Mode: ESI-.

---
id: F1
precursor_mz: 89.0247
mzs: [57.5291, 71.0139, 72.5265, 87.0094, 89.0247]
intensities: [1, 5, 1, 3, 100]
assignment: [null, "C3H3O2-", null, null, "C3H5O3- precursor"]
Call: C3H5O3-; most likely C3H6O3 as [M-H]-. No structure assigned. A better scan would help confirm this. tR 5.6 min. CE 37.
Ranked candidates for C3H6O3 [M-H]-: 0.14 Dihydroxyacetone, O=C(CO)CO; 0.06 prop-2-ene-1,1,2-triol, C=C(O)C(O)O; 0.05 3,3-dihydroxypropanal, O=CCC(O)O; 0.03 Methoxyacetic acid, COCC(=O)O; 0.72 not listed

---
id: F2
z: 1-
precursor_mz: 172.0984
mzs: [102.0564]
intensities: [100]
assignment: ["C4H8NO2-"]
Call: C8H14NO3-; most likely C8H15NO3 as [M-H]-. No structure assigned. tR 5.6 min. CE 37.

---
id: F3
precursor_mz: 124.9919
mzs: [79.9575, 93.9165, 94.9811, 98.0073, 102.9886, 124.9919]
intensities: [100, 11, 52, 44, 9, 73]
assignment: [null, null, "CH3O3S-", null, null, "C2H5O4S- precursor"]
Call: Likely Isethionic acid, O=S(=O)(O)CCO (C2H6O4S, [M-H]-). tR 5.6 min. CE 37.
Ranked candidates for C2H6O4S [M-H]-: 0.88 Isethionic acid, O=S(=O)(O)CCO; 0.12 not listed

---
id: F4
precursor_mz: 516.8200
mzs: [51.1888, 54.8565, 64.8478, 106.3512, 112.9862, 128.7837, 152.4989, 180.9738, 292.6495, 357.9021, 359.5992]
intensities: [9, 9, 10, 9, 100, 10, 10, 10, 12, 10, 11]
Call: Likely inorganic or metal-containing ion. tR 5.6 min. CE 37.

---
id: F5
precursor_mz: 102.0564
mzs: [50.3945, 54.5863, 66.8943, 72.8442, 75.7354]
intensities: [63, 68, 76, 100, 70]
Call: Composition C4H8NO2-; not identified further. Possibly formed in the source. Much of the strong signal is not assigned to this ion. tR 5.7 min. CE 37.

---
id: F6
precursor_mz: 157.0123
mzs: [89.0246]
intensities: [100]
assignment: ["C3H5O3-"]
Call: C4H6NaO5-; most likely C3H6O3 as [M-H+HCOONa]-. No structure assigned. This ion alone may not settle the call. tR 5.7 min. CE 37.

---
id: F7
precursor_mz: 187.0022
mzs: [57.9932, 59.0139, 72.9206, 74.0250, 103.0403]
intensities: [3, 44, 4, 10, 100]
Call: No confident match or formula. tR 5.7 min. CE 37.

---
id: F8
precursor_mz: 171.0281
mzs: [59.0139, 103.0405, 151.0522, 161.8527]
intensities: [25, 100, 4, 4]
assignment: ["C2H3O2-", "C4H7O3-", null, null]
Call: C5H8NaO5-; most likely C4H8O3 as [M-H+HCOONa]-. No structure assigned. This ion alone may not settle the call. tR 5.7 min. CE 37.

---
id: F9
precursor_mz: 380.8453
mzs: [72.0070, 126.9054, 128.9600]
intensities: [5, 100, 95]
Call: Likely inorganic or metal-containing ion. tR 5.7 min. CE 37.

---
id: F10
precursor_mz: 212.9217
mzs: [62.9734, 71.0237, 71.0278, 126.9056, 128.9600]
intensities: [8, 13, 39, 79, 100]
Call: Likely inorganic or metal-containing ion. tR 5.7 min. CE 37.

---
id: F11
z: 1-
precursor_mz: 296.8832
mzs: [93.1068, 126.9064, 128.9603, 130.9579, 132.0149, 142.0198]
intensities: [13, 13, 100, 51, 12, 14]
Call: Likely inorganic or metal-containing ion. tR 5.8 min. CE 37.

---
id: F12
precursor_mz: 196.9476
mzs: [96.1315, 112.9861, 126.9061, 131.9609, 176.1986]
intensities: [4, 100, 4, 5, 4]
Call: Likely inorganic or metal-containing ion. tR 5.8 min. CE 37.

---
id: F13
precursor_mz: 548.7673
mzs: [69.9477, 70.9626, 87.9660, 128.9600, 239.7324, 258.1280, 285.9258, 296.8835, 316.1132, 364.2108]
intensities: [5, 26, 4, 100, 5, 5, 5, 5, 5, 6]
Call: Likely inorganic or metal-containing ion. tR 5.8 min. CE 37.

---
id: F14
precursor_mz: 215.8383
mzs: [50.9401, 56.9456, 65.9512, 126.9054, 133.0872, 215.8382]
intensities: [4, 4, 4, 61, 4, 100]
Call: Likely inorganic or metal-containing ion. tR 5.8 min. CE 37.

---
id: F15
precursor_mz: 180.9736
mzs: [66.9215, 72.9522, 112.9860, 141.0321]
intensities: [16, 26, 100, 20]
assignment: [null, null, "C2F3O2-", null]
Call: Tentatively Trifluoroacetic acid, O=C(O)C(F)(F)F (C2HF3O2, [M-H+HCOONa]-). This ion alone may not settle the call. tR 5.8 min. CE 37.

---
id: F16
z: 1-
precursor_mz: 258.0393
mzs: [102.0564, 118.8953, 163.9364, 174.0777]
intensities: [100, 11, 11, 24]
assignment: ["C4H8NO2-", null, null, null]
Call: Ion formula probably C6H13NO8P-. tR 5.8 min. CE 37.
Ranked candidates for C6H14NO8P [M-H]-: 0.37 Glucosamine-1P, NC1C(OP(=O)(O)O)OC(CO)C(O)C1O; 0.63 not listed

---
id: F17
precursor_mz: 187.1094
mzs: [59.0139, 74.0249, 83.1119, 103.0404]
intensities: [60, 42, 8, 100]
assignment: ["C2H3O2-", "C2H4NO2-", null, "C4H7O3-"]
Call: C8H15N2O3-; most likely C8H16N2O3 as [M-H]-. No structure assigned. The spectrum may be mixed. tR 5.9 min. CE 37.

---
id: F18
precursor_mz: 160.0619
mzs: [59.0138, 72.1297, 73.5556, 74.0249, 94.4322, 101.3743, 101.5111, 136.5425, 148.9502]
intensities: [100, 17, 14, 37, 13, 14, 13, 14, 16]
assignment: ["C2H3O2-", null, null, "C2H4NO2-", null, null, null, null, null]
Call: Composition C6H10NO4-; not identified further. tR 5.9 min. CE 37.

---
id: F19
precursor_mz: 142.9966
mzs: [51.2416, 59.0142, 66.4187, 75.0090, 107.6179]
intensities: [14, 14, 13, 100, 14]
assignment: [null, "C2H3O2-", null, "C2H3O3-", null]
Call: Tentatively Glycolic acid, O=C(O)CO (C2H4O3, [M-H+HCOONa]-). This ion alone may not settle the call. tR 5.9 min. CE 37.

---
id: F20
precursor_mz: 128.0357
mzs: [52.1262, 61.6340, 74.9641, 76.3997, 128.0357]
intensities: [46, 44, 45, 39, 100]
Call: Ion formula probably C5H6NO3-. A better scan would help confirm this. Much of the strong signal is not assigned to this ion. tR 5.9 min. CE 37.

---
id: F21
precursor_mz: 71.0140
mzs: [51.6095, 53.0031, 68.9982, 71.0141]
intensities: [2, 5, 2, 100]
assignment: [null, "C3HO-", null, "C3H3O2- precursor"]
Call: C3H3O2-; most likely C3H4O2 as [M-H]-. No structure assigned. tR 5.9 min. CE 37.
Ranked candidates for C3H4O2 [M-H]-: 0.43 Acrylic acid, C=CC(=O)O; 0.11 Malondialdehyde, O=CCC=O; 0.09 2-Hydroxyprop-2-enal, C=C(O)C=O; 0.07 cycloprop-2-ene-1,2-diol, OC1=CC1O; 0.05 3-methylideneoxiran-2-ol, C=C1OC1O; 0.25 not listed

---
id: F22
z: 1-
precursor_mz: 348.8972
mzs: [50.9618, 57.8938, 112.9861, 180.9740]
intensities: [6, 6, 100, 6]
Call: Likely inorganic or metal-containing ion. tR 6.0 min. CE 37.

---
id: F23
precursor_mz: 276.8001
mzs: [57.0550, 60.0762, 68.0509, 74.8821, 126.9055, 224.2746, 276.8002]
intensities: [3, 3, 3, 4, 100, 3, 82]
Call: Likely inorganic or metal-containing ion. tR 6.0 min. CE 37.

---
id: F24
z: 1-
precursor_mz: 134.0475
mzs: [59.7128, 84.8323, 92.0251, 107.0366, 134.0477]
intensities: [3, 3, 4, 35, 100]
assignment: [null, null, "C4H2N3-", "C4H3N4-", "C5H4N5- precursor"]
Call: Composition C5H4N5-; not identified further. tR 6.0 min. CE 37.

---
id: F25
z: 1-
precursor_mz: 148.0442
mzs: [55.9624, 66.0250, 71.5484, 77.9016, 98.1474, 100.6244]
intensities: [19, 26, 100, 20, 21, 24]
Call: Ion formula probably C5H10NO2S-. Much of the strong signal is not assigned to this ion. tR 6.0 min. CE 37.

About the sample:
Organism or sample type: Mus musculus
Instrument: Thermo Q Exactive Plus Orbitrap
Study design: Primary hepatocytes from GLS2 knockout and wild-type mice were compared after a glutamine-free period and 60 min of glutamine resupply. The aim was to find metabolite features altered by GLS2 loss and to test a retention time prediction model for identifying them.
Run details: material: primary hepatocytes; genotype: wild type; treatment: 5 mM glutamine resupply after glutamine-free medium; time: 60 min after glutamine; chromatography: Other; HILICpak VT50 2D column (150 mm x 2.0 mm, 5 µm particle size, Shodex, Japan)
Study: GLS2KO vs WT mouse hepatocytes
